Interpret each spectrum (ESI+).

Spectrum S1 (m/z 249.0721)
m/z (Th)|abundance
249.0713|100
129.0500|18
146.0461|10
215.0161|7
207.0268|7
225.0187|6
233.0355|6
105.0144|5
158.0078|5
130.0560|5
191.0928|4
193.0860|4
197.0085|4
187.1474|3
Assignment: Neutral losses: C3H6 to 207.0268, C3H9NO2 to 158.0078. No formula scored well. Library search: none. It comes off at 3.4 min.

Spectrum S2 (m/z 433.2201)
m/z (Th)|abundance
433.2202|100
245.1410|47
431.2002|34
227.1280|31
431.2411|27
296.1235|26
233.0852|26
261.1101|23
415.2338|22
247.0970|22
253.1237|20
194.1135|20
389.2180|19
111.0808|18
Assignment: Ion formula probably C24H33O7+. The call may need more than this one scan. It comes off at 4.4 min.

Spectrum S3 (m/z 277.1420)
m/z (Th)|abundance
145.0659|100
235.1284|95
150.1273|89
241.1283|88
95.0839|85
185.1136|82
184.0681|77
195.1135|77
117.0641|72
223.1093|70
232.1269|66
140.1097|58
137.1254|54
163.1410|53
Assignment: Neutral losses: 3 H2O to 223.1093. By mass alone: 117.0641 C4H9N2O2+. No formula scored well. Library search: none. It comes off at 4.6 min.

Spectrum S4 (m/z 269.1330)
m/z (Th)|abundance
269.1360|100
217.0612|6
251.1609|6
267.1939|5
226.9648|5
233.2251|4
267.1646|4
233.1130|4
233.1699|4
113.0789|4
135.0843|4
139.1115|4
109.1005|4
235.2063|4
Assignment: Neutral losses: 2 H2O to 233.1130. Ion formula probably C12H22NaO5+. This ion alone may not settle the call. It comes off at 4.8 min.

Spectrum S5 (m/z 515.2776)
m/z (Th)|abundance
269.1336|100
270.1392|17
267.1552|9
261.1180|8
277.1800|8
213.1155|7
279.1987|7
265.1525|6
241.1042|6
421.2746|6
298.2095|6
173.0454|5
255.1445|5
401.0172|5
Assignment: [2M+Na]+ of C12H22O5; best candidate, uncertain: dibutyl (s)-malate, CCCCOC(=O)CC(O)C(=O)OCCCC. This ion alone may not settle the call. It comes off at 4.9 min.

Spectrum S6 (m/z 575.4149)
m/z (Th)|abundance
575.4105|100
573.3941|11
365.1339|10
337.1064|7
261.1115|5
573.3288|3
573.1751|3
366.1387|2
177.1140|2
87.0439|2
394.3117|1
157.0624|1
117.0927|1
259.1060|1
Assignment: By mass alone: 117.0927 C6H13O2+, 87.0439 C4H7O2+. No formula scored well. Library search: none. It comes off at 6.4 min.

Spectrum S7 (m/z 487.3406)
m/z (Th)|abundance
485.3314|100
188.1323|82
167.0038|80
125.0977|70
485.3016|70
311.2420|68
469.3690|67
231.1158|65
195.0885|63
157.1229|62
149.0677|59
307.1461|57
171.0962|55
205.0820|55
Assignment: By mass alone: 125.0977 C8H13O+. No formula scored well. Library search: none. It comes off at 7.5 min.

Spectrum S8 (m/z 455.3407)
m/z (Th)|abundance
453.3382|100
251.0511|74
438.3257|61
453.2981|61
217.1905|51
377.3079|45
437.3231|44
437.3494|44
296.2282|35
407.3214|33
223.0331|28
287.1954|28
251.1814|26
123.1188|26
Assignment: No formula scored well. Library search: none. It comes off at 7.6 min.

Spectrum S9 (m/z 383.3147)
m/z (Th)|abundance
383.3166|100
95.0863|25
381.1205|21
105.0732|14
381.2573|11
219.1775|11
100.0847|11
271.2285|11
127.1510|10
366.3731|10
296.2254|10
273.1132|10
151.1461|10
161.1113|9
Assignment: By mass alone: 95.0863 C7H11+. No formula scored well. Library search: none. It comes off at 7.7 min.

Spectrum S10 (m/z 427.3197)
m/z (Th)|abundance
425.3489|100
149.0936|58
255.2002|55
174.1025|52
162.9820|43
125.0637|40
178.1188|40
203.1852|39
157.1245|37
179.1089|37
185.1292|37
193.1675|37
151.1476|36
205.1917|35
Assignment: No formula scored well. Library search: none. It comes off at 8.1 min.

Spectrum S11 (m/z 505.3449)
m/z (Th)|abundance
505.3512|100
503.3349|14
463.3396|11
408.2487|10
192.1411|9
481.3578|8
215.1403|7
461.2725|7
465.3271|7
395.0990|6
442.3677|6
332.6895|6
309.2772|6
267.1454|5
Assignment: Neutral losses: C2H2O to 463.3396. No formula scored well. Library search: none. It comes off at 8.1 min.

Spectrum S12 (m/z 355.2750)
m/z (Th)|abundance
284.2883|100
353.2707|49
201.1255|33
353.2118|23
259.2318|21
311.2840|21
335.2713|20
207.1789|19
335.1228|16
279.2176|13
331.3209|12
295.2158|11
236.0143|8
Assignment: Neutral losses: HF to 335.2713, CO2 to 311.2840. No formula scored well. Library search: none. It comes off at 8.7 min.

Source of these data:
Source given for the study: environmental samples
Instrument: maXis
This injection: material: soil swab near human cadaver; setting: temperate forest facility; method: reverse phase C18, positive ESI, maXis II; treatment: cadaver decomposition
Project: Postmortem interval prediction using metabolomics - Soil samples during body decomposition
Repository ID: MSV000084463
